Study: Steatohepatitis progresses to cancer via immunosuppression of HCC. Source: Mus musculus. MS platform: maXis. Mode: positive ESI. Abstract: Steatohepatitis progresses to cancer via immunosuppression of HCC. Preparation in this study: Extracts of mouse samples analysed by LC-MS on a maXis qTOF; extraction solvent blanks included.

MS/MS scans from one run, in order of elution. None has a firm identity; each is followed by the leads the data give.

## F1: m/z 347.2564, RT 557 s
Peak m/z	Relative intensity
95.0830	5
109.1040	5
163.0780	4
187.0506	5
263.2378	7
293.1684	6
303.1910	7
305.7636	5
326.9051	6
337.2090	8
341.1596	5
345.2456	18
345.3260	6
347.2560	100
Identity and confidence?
Best ion formula, uncertain: C22H35O3+. This scan alone may not settle the call.

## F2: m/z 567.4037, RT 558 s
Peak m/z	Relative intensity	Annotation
121.1030	3
127.0394	3
145.0494	18	C6H9O4+
146.0532	3
177.1640	4	C13H21+
187.1477	3
189.1648	3
201.1645	9	C15H21+
203.1807	8	C15H23+
229.1954	4
423.3622	100	C30H47O+
424.3646	23
425.3686	5
567.4017	3	C36H55O5+ precursor
What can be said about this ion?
Best ion formula, uncertain: C36H55O5+. (p = 0.88).
Structure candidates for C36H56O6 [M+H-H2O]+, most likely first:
CC1=C(O)C(=O)CC(OC2CC(C)(C)CC3C4=CCC5C6(C)CCC(O)C(C)(CO)C6CCC5(C)C4(C)CCC23C)O1: 0.14
something else: 0.86

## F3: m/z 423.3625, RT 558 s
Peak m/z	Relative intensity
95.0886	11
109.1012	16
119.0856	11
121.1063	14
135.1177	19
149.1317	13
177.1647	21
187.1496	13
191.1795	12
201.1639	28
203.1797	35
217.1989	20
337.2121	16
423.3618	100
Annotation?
Ion formula C30H47O+; adduct and structure open.

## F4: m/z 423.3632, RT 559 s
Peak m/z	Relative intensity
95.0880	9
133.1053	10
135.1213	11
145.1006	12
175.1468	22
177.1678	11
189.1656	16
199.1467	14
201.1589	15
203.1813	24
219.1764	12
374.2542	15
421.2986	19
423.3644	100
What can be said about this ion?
Best ion formula, uncertain: C30H47O+.

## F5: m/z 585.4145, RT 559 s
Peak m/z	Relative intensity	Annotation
109.1024	19	C8H13+
123.1165	17	C9H15+
135.1158	19	C10H15+
145.0517	41
161.1404	20
175.1497	34	C13H19+
189.1658	25	C14H21+
203.1811	22	C15H23+
217.1909	59
300.2613	20
337.2029	17	C19H29O5+
423.3631	55	C30H47O+
441.3744	100	C30H49O2+
442.3750	20
Which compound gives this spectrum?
Best ion formula, uncertain: C36H57O6+. (p = 0.64)

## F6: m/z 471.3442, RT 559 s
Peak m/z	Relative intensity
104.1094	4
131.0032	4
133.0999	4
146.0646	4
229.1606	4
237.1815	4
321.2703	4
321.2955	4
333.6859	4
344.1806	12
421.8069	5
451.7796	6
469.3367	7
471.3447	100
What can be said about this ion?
Best ion formula, uncertain: C30H47O4+. The call may need more than this one scan.

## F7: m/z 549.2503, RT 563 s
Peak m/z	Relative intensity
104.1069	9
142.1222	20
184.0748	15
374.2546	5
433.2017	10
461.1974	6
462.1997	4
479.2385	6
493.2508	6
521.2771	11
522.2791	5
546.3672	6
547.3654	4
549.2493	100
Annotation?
By mass alone: 104.1069 C5H14NO+. Often a marker: 104.1069 (choline); isomers are possible. Formula: undetermined. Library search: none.

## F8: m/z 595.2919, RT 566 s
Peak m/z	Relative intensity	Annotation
434.2018	2
447.2185	4
448.2260	6
449.2359	2	C29H29N4O+
461.2304	2
463.2544	3	C30H31N4O+
478.2683	2
491.2061	2	C30H27N4O3+
510.3380	2
535.2676	13	C33H35N4O3+ loss of C2H4O2
536.2767	4
580.2738	2
593.4084	2
595.2899	100	C35H39N4O5+ precursor
Best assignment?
Best ion formula, uncertain: C35H39N4O5+. This scan alone may not settle the call. (p = 0.81)
